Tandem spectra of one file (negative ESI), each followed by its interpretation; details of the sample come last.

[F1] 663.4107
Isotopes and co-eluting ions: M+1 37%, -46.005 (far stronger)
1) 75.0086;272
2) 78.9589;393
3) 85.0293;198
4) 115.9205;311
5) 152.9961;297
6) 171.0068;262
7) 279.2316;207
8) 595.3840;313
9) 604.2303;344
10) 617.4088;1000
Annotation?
Tentative composition C37H59O10-. Another ion of the same compound would help confirm this. Observed at 13.1 min. CE 30.

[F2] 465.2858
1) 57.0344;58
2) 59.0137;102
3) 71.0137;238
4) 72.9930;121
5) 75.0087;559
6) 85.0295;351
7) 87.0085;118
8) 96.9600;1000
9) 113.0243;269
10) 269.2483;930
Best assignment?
No confident formula. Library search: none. Observed at 13.7 min. CE 30.

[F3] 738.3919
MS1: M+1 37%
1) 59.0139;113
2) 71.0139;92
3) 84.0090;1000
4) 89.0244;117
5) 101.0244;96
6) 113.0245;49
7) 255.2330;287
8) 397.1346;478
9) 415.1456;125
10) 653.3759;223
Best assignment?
Tentative formulas, best first: C47H52N3O5- 0.43. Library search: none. Observed at 13.2 min. CE 30.

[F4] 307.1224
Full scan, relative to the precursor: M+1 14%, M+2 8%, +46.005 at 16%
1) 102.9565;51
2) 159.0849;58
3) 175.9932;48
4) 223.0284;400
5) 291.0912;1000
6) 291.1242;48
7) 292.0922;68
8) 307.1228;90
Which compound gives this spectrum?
Tentative formulas, best first: C13H23O6S- 0.53. Top candidate: [M-H]- of C13H24O6S. If C13H23O6S-: assigned ions: 291.0912 C12H19O6S-, 223.0284 C7H11O6S-, 159.0849 C8H15OS-. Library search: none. Observed at 13.6 min. CE 30.

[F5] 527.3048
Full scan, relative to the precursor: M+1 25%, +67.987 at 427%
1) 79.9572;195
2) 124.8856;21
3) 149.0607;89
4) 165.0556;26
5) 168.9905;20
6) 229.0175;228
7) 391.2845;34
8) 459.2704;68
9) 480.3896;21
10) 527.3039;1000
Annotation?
Tentative formulas, best first: C28H47O7S- 0.11. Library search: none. Observed at 13.2 min. CE 30.

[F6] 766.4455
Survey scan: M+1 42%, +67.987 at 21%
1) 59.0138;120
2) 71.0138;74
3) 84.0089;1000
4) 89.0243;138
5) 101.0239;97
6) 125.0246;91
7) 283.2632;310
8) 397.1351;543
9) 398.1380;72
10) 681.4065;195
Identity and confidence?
No confident formula. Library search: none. Observed at 14.0 min. CE 30.

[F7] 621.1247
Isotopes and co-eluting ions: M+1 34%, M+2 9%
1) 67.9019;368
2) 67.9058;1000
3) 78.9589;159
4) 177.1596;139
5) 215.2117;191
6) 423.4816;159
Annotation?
Reads as inorganic or metal-containing ion. Estimated probability 0.65. Observed at 13.5 min. CE 30.

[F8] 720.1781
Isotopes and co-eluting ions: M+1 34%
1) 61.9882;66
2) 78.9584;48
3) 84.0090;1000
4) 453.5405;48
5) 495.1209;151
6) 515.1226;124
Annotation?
No confident formula. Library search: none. Observed at 13.1 min. CE 30.

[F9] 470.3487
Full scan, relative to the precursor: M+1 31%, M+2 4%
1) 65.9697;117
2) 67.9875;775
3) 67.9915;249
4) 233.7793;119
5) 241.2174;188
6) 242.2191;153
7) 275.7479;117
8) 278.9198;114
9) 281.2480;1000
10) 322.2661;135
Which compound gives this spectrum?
Tentative composition C26H48NO6-. Observed at 13.2 min. CE 30.

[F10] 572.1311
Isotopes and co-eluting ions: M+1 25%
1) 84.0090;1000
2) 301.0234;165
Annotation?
Tentative formulas, best first: C29H22N3O10- 0.15. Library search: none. Observed at 13.1 min. CE 30.

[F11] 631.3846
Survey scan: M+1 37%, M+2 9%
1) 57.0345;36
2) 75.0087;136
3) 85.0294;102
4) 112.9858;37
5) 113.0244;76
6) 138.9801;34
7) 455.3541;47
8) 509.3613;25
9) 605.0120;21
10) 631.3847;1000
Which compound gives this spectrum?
Tentatively Calenduloside E, CC1(C)CCC2(C(=O)O)CCC3(C)C(=CCC4C5(C)CCC(OC6OC(C(=O)O)C(O)C(O)C6O)C(C)(C)C5CCC43C)C2C1 or a related isomer (C36H56O9, [M-H]-). Estimated probability 0.51. Observed at 13.9 min. CE 30.
Candidates for C36H56O9 [M-H]-, with the chance of each: Calenduloside E, CC1(C)CCC2(C(=O)O)CCC3(C)C(=CCC4C5(C)CCC(OC6OC(C(=O)O)C(O)C(O)C6O)C(C)(C)C5CCC43C)C2C1 (13%) | none of these (87%)
Peak assignments: m/z 57.0345 C3H5O- | m/z 75.0087 C2H3O3- | m/z 85.0294 C4H5O2- | m/z 113.0244 C5H5O3- | m/z 455.3541 C30H47O3- loss of C6H8O6 | m/z 631.3847 C36H55O9- precursor

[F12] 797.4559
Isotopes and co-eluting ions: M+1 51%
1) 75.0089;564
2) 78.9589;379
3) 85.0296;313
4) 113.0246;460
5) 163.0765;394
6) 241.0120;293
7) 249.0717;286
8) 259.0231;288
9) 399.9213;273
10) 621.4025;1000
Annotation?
No confident formula. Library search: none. Observed at 13.0 min. CE 30.

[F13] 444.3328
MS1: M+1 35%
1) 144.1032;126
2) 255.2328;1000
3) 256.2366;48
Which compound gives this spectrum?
C24H46NO6-; most likely C23H45NO4 as [M+HCOO]-. No structure assigned. Class: Fatty Acyls. Estimated probability 0.84. Observed at 13.1 min. CE 30.
Peak assignments: m/z 144.1032 C7H14NO2- | m/z 255.2328 C16H31O2- loss of C8H15NO4

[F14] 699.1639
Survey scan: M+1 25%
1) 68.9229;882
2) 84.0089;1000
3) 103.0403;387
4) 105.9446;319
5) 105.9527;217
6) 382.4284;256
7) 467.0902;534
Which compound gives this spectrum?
No confident formula. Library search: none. Observed at 13.5 min. CE 30.

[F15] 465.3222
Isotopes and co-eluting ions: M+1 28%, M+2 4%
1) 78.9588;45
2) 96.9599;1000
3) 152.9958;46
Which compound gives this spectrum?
Tentative composition C27H45O6-. Observed at 13.4 min. CE 30.

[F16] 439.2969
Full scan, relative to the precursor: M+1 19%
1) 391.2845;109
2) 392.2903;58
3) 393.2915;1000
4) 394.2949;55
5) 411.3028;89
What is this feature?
Mass differences fit CH2O2 to 393.2915. Tentative formulas, best first: C27H39N2O3- 0.52. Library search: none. Observed at 13.1 min. CE 30.

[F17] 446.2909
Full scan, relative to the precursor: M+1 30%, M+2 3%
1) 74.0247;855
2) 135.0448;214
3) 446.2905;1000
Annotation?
C26H40NO5-; most likely C26H41NO5 as [M-H]-. No structure assigned. A better scan would help confirm this. Estimated probability 0.90. Observed at 13.3 min. CE 30.
Peak assignments: m/z 74.0247 C2H4NO2- | m/z 135.0448 C8H7O2- | m/z 446.2905 C26H40NO5- precursor

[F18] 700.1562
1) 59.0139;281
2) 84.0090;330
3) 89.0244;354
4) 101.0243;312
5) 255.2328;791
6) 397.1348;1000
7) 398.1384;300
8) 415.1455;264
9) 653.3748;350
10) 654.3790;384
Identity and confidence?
No confident formula. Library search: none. The spectrum may be mixed. Observed at 13.3 min. CE 30.

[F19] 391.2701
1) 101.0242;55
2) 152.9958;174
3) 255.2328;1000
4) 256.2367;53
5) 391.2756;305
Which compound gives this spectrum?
Tentative composition C20H39O7-. Estimated probability 0.68. The spectrum may be mixed. Observed at 13.5 min. CE 30.
Peak assignments: m/z 101.0242 C4H5O3- | m/z 255.2328 C16H31O2- loss of C4H8O5

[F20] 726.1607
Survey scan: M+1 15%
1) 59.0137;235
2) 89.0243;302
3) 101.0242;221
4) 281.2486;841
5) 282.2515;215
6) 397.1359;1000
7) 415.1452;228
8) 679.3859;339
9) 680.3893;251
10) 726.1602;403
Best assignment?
No confident formula. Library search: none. Observed at 13.5 min. CE 30.

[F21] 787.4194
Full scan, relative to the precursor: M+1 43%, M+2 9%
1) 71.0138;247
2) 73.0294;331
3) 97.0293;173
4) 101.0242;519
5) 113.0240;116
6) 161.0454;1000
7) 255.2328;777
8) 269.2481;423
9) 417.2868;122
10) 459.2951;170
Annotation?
No confident formula. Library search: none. Observed at 13.1 min. CE 30.

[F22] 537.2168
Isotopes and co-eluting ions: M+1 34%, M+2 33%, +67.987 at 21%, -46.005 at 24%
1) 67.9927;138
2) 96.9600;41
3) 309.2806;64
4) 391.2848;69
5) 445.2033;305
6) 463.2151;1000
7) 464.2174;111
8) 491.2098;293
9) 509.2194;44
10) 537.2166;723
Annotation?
Mass differences fit CH2O2 to 491.2098, C2H2O3 to 463.2151. No confident formula. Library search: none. Observed at 13.0 min. CE 30.

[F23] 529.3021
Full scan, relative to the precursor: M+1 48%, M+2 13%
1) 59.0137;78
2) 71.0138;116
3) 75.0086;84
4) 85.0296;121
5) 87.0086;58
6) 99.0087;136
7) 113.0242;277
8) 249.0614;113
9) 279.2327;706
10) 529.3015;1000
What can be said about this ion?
Tentatively CCCCCC=CCC=CCCCCCCCC(=O)OCC(O)COC1OC(C(=O)O)C(O)C(O)C1O or a related isomer (C27H46O10, [M-H]-). Class: Fatty Acyls. Estimated probability 0.51. Observed at 13.4 min. CE 30.
Candidates for C27H46O10 [M-H]-, with the chance of each: CCCCCC=CCC=CCCCCCCCC(=O)OCC(O)COC1OC(C(=O)O)C(O)C(O)C1O (37%) | none of these (63%)
Peak assignments: m/z 59.0137 C2H3O2- | m/z 71.0138 C3H3O2- | m/z 75.0086 C2H3O3- | m/z 85.0296 C4H5O2- | m/z 87.0086 C3H3O3- | m/z 99.0087 C4H3O3- | m/z 113.0242 C5H5O3- | m/z 249.0614 C9H13O8- | m/z 279.2327 C18H31O2- | m/z 529.3015 C27H45O10- precursor

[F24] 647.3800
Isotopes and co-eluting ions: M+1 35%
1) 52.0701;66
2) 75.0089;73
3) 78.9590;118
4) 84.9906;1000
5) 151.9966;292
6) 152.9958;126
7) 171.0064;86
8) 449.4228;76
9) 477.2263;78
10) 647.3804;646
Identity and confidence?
Ion formula C36H55O10-; adduct and structure open. A better scan would help confirm this. Much of the strong signal is not assigned to this ion. Observed at 13.3 min. CE 30.

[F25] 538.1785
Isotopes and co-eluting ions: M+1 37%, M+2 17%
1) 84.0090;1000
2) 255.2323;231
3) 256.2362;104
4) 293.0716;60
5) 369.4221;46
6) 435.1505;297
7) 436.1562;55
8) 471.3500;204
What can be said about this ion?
Tentative formulas, best first: C21H32NO15- 0.84. If C21H32NO15-: fragments: 435.1505 C18H27O12-, 293.0716 C7H17O12-, 84.0090 C3H2NO2-. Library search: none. Observed at 13.6 min. CE 30.

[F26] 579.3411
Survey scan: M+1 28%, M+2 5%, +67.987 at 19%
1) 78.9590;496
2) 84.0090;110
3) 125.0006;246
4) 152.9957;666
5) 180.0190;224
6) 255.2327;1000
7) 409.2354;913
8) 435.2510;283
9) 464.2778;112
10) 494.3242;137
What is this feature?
Ion formula C28H51O12-; adduct and structure open. A better scan would help confirm this. Much of the strong signal is not assigned to this ion. Observed at 13.3 min. CE 30.

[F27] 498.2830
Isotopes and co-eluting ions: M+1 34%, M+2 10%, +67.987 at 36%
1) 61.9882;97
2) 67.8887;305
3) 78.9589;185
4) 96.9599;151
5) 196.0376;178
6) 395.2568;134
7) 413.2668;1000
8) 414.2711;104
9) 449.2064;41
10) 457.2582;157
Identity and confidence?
Tentative composition C22H45NO9P-. A better scan would help confirm this. Estimated probability 0.70. Observed at 13.1 min. CE 30.
Peak assignments: m/z 78.9589 O3P- | m/z 196.0376 C5H11NO5P- | m/z 395.2568 C19H40O6P- loss of C3H5NO3 | m/z 413.2668 C19H42O7P- loss of C3H3NO2 | m/z 457.2582 C20H42O9P- loss of C2H3N

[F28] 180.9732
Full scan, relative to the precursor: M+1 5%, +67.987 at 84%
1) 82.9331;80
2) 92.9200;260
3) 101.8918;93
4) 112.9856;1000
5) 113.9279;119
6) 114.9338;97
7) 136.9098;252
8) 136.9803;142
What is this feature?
Reads as inorganic or metal-containing ion. Estimated probability 0.80. Observed at 13.9 min. CE 30.

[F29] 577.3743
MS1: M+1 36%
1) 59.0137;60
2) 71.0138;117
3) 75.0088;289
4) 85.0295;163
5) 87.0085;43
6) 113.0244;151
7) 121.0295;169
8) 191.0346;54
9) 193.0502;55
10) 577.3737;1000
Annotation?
C33H53O8-; most likely C33H54O8 as [M-H]-. No structure assigned. Estimated probability 0.80. Observed at 13.2 min. CE 30.
Peak assignments: m/z 59.0137 C2H3O2- | m/z 71.0138 C3H3O2- | m/z 75.0088 C2H3O3- | m/z 85.0295 C4H5O2- | m/z 87.0085 C3H3O3- | m/z 113.0244 C5H5O3- | m/z 121.0295 C7H5O2- | m/z 191.0346 C10H7O4- | m/z 193.0502 C10H9O4- | m/z 577.3737 C33H53O8- precursor

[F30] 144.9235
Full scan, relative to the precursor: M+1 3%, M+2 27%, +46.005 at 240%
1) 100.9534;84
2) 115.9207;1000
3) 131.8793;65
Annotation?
Reads as inorganic or metal-containing ion. A better scan would help confirm this. Estimated probability 0.78. Observed at 13.4 min. CE 30.

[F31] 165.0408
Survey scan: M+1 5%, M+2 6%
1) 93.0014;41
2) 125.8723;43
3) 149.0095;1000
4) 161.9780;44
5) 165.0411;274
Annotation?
Tentative composition C5H9O6-. Estimated probability 0.62. Observed at 13.8 min. CE 30.
Candidates for C5H10O6 [M-H]-, with the chance of each: Xylonic acid, O=C(O)C(O)C(O)C(O)CO (28%) | oxane-2,3,4,5,5-pentol, OC1OCC(O)(O)C(O)C1O (3%) | none of these (69%)
Peak assignments: m/z 149.0095 C4H5O6- loss of CH4 | m/z 165.0411 C5H9O6- precursor

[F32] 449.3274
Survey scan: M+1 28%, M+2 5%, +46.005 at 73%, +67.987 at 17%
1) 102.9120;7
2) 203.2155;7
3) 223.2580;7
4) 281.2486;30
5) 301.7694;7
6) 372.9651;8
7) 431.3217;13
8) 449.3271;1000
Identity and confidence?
Tentative composition C27H45O5-. Observed at 13.2 min. CE 30.

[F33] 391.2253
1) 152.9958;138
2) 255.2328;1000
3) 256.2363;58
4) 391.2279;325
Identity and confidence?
C19H36O6P-; most likely C19H37O6P as [M-H]-. No structure assigned. Class: Glycerophospholipids. Estimated probability 0.83. The spectrum may be mixed. Observed at 13.1 min. CE 30.
Candidates for C19H37O6P [M-H]-, with the chance of each: CPA(16:0/0:0), CCCCCCCCCCCCCCCC(=O)OCC1COP(=O)(O)O1 (48%) | none of these (52%)
Peak assignments: m/z 152.9958 C3H6O5P- | m/z 255.2328 C16H31O2- loss of C3H5O4P | m/z 391.2279 C19H36O6P- precursor

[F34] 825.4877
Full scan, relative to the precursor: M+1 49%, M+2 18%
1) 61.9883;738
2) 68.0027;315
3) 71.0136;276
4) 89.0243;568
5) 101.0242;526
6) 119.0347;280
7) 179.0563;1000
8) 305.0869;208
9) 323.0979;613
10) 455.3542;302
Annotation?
No confident formula. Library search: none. Observed at 13.4 min. CE 30.

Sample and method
Instrument: Thermo Scientific Q Exactive Plus
Repository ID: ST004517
